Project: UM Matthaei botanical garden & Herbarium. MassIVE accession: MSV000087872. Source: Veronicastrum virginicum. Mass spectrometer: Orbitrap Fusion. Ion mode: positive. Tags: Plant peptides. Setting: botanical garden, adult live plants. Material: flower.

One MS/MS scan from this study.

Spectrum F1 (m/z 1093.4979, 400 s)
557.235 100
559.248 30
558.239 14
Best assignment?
Best ion formula, uncertain: C53H82KO21+. This ion alone may not settle the call. Some main peaks are unassigned, so the spectrum may be mixed.
